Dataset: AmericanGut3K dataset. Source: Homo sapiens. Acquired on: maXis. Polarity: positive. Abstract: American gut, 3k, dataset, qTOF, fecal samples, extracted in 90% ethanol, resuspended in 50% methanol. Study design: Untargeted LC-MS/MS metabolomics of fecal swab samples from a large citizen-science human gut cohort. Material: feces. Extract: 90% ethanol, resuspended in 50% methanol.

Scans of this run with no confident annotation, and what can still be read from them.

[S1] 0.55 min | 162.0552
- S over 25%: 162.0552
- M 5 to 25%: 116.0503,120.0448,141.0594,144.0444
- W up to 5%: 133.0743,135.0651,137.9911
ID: Composition C9H8NO2+; not identified further. A better scan would help confirm this.

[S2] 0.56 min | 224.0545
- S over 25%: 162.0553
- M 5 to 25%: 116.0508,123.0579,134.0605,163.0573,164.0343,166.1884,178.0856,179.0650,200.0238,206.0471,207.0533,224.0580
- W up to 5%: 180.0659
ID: C10H10NO5+; most likely C10H9NO5 as [M+H]+. No structure assigned. (p = 0.74).
Fragment ions: 134.0605 C8H8NO+ (C2H2O4 lost); 162.0553 C9H8NO2+ (CH2O3 lost); 164.0343 C8H6NO3+ (C2H4O2 lost); 180.0659 C9H10NO3+ (CO2 lost)

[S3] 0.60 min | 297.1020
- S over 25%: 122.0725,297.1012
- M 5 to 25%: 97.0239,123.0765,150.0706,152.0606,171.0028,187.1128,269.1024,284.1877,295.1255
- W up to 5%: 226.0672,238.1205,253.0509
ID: Ion formula probably C12H17N4O3S+. A better scan would help confirm this. (p = 0.76).
Fragment ions: 122.0725 C8H10O+•; 297.1012 precursor

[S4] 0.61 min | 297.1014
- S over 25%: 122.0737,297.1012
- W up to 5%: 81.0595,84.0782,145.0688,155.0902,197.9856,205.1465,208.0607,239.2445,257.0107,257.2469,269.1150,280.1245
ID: Composition C12H17N4O3S+; not identified further. A better scan would help confirm this. (p = 0.95).
Fragment ions: 122.0737 C3H12N3S+; 145.0688 C7H13OS+; 297.1012 precursor

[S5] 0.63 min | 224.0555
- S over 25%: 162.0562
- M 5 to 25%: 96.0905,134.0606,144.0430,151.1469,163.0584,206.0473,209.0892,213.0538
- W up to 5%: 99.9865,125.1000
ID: Composition C10H10NO5+; not identified further. A better scan would help confirm this.

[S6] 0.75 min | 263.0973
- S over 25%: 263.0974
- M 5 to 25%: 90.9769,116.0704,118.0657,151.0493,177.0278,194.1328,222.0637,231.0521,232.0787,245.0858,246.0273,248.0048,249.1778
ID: Ion formula probably C12H15N4OS+. A better scan would help confirm this.

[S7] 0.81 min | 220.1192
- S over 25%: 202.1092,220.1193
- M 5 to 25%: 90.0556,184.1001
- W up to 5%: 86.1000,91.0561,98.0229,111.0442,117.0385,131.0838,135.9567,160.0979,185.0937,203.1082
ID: Precursor loses H2O to 202.1092. Fragments with one fitting formula: 90.0556 C3H8NO2+.

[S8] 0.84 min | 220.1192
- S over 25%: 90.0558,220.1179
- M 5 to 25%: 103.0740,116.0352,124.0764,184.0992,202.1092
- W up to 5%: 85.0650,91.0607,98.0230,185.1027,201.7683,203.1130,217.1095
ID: Composition C9H18NO5+; not identified further. A better scan would help confirm this.

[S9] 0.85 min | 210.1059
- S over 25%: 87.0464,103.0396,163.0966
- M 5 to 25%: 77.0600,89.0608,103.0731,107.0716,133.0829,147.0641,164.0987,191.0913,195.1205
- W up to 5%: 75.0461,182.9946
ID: No annotation.

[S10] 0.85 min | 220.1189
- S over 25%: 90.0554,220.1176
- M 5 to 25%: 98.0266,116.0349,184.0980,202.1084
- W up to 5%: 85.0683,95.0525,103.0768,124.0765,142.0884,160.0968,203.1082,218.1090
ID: Likely pantothenic acid, CC(C)(CO)C(O)C(=O)NCCC(=O)O (C9H17NO5, [M+H]+). Class: Organooxygen compounds. A better scan would help confirm this. (p = 0.87).
Structure candidates for C9H17NO5 [M+H]+, most likely first: pantothenic acid, CC(C)(CO)C(O)C(=O)NCCC(=O)O 0.87; none of these 0.13
Fragment ions: 90.0554 C3H8NO2+; 116.0349 C4H6NO3+ from *C(=O)NCCC(=O)O; 160.0968 C7H14NO3+ from *CNC(=O)C(O)C(C)(C)CO; 220.1176 precursor

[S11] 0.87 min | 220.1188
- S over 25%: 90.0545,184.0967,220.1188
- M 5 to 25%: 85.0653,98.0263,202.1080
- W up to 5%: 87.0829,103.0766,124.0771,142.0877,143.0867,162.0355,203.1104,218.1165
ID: Likely pantothenic acid, CC(C)(CO)C(O)C(=O)NCCC(=O)O (C9H17NO5, [M+H]+). Class: Organooxygen compounds. A better scan would help confirm this. (p = 0.86).
Structure candidates for C9H17NO5 [M+H]+, most likely first: pantothenic acid, CC(C)(CO)C(O)C(=O)NCCC(=O)O 0.86; none of these 0.14
Fragment ions: 85.0653 C5H9O+; 90.0545 C3H8NO2+; 184.0967 C9H14NO3+ (2 H2O lost); 202.1080 C9H16NO4+ (H2O lost); 220.1188 precursor

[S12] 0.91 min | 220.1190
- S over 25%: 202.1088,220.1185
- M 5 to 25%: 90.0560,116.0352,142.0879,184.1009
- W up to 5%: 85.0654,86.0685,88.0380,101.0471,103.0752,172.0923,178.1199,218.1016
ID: Composition C9H18NO5+; not identified further. A better scan would help confirm this.

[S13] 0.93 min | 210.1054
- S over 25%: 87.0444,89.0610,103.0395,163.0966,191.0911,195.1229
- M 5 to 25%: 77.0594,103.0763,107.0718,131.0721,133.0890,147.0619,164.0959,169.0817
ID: Unknown.

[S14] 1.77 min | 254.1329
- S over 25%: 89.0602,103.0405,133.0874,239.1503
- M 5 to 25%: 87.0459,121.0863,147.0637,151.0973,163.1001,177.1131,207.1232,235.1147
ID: Unassigned.

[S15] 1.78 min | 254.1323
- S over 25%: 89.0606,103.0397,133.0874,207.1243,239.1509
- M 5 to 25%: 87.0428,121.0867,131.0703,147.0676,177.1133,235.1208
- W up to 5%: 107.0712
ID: Fragments with one fitting formula: 87.0428 C4H7O2+.

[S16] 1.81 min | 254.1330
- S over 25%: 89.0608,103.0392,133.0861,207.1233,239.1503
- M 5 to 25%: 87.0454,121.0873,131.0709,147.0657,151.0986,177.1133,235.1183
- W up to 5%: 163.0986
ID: Fragments with one fitting formula: 103.0392 C4H7O3+.

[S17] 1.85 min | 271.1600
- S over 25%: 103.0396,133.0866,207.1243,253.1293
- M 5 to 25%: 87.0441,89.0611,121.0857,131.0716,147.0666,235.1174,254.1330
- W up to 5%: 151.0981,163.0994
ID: No annotation.

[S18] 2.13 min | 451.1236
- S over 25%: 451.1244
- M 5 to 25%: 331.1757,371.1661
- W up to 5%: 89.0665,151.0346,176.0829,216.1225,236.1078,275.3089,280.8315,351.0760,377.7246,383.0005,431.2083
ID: Precursor loses SO3 to 371.1661.

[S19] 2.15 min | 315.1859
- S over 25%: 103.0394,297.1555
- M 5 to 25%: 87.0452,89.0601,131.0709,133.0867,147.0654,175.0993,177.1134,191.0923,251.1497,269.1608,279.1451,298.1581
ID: Probably not a sample metabolite as such: magnesium adduct ion, MgC15H31O3S+. (p = 0.50)

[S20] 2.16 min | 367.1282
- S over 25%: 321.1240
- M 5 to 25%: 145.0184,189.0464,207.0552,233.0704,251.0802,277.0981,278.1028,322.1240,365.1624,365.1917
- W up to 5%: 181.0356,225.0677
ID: Ion formula probably C20H19N2O5+. A better scan would help confirm this. (p = 0.90).
Fragment ions: 207.0552 C13H7N2O+; 233.0704 C15H9N2O+; 251.0802 C15H11N2O2+; 277.0981 C17H13N2O2+ (C3H6O3 lost); 321.1240 C19H17N2O3+ (CH2O2 lost)

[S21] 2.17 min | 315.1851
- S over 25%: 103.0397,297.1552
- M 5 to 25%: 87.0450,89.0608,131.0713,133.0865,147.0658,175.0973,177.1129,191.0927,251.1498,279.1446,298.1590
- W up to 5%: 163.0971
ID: Probably not a sample metabolite as such: magnesium adduct ion, MgC15H31O3S+. (p = 0.50)

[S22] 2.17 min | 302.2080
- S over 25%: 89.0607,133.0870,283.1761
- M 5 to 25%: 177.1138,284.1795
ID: Probably not a sample metabolite as such: magnesium adduct ion, MgC16H31O2Na+. (p = 0.53)

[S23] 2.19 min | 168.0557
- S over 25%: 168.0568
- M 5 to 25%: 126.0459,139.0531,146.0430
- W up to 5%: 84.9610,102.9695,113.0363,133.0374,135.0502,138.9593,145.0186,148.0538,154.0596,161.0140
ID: Precursor loses C2H2O to 126.0459.

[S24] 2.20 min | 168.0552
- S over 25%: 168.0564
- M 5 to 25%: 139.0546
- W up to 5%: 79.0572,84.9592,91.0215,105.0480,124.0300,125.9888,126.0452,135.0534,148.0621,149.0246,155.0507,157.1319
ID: Precursor loses C2H2O to 126.0452.

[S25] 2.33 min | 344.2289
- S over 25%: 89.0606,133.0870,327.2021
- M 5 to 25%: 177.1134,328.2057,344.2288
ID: Likely heptaethylene glycol, OCCOCCOCCOCCOCCOCCOCCO (C14H30O8, [M+NH4]+). A better scan would help confirm this. (p = 0.89).
Structure candidates for C14H30O8 [M+NH4]+, most likely first: heptaethylene glycol, OCCOCCOCCOCCOCCOCCOCCO 0.89; none of these 0.11
Fragment ions: 327.2021 C14H31O8+ (NH3 lost); 344.2288 precursor

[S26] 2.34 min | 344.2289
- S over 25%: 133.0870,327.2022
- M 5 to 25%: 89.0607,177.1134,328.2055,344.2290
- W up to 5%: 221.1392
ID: Likely heptaethylene glycol, OCCOCCOCCOCCOCCOCCOCCO (C14H30O8, [M+NH4]+). Class: Organooxygen compounds. A better scan would help confirm this. (p = 0.89).
Structure candidates for C14H30O8 [M+NH4]+, most likely first: heptaethylene glycol, OCCOCCOCCOCCOCCOCCOCCO 0.89; none of these 0.11
Fragment ions: 327.2022 C14H31O8+ (NH3 lost); 344.2290 precursor

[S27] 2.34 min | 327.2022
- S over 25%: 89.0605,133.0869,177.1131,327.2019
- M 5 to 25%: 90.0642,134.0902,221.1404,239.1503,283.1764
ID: Composition C14H31O8+; not identified further. A better scan would help confirm this.

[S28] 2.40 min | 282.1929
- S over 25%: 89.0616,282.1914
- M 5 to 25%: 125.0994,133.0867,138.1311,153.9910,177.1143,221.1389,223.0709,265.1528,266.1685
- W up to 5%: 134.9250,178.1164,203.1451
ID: Ion formula probably C12H28NO6+. A better scan would help confirm this.

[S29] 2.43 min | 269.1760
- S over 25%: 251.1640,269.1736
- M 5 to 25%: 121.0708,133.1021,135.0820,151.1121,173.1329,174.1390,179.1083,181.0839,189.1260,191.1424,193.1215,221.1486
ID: Ion formula probably C15H25O4+.
